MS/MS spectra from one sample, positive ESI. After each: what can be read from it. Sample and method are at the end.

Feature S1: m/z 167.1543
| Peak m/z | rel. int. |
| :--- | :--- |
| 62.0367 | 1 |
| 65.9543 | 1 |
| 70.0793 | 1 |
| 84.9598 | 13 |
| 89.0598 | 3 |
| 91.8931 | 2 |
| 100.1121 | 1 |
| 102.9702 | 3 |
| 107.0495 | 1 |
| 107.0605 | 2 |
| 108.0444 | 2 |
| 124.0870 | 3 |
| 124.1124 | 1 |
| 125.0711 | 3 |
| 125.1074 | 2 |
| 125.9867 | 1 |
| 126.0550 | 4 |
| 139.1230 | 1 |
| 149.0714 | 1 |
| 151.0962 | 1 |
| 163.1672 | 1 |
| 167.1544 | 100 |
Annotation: Best ion formula, uncertain: C10H19N2+. May be an in-source fragment. Retention 6.5 min.

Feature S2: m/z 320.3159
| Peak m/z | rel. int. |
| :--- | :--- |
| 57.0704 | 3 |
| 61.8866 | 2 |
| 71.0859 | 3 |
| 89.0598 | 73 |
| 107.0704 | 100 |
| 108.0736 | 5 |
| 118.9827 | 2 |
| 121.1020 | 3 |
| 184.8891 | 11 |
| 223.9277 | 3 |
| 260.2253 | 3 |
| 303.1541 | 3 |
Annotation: [M+NH4]+ of C18H38O3; a weak lead is 2-(2-tetradecoxyethoxy)ethanol, CCCCCCCCCCCCCCOCCOCCO or something close to it. Confidence 0.51. Retention 6.5 min.
Peaks: 107.0704: C4H11O3+
Possible structures for C18H38O3 [M+NH4]+ (probability): 2-(2-tetradecoxyethoxy)ethanol, CCCCCCCCCCCCCCOCCOCCO (51%) | other (49%)

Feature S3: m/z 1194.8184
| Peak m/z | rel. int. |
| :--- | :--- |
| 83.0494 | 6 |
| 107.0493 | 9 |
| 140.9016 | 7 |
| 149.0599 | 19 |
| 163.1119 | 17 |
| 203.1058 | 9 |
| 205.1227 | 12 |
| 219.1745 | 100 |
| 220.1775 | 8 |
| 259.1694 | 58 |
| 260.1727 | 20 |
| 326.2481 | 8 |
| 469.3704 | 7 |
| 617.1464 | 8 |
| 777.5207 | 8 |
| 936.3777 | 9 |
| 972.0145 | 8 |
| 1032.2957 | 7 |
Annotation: [M+NH4]+ of C73H108O12, probably Antioxidant 1010, CC(C)(C)c1cc(CCC(=O)OCC(COC(=O)CCc2cc(C(C)(C)C)c(O)c(C(C)(C)C)c2)(COC(=O)CCc2cc(C(C)(C)C)c(O)c(C(C)(C)C)c2)COC(=O)CCc2cc(C(C)(C)C)c(O)c(C(C)(C)C)c2)cc(C(C)(C)C)c1O. Confidence 0.71. Retention 6.5 min.
Peaks: 83.0494: C5H7O+ | 107.0493: C7H7O+ hydroxybenzyl | 149.0599: C9H9O2+ | 163.1119: C11H15O+ | 205.1227: C13H17O2+ | 219.1745: C15H23O+ from *Cc1cc(C(C)(C)C)c(O)c(C(C)(C)C)c1 | 259.1694: C17H23O2+ | 326.2481: C22H32NO+
Possible structures for C73H108O12 [M+NH4]+ (probability): Antioxidant 1010, CC(C)(C)c1cc(CCC(=O)OCC(COC(=O)CCc2cc(C(C)(C)C)c(O)c(C(C)(C)C)c2)(COC(=O)CCc2cc(C(C)(C)C)c(O)c(C(C)(C)C)c2)COC(=O)CCc2cc(C(C)(C)C)c(O)c(C(C)(C)C)c2)cc(C(C)(C)C)c1O (71%) | other (29%)

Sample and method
MS platform: Q Exactive
Run type: blank
Method: no injection blank
Tags: Human milk, Breastmilk
MassIVE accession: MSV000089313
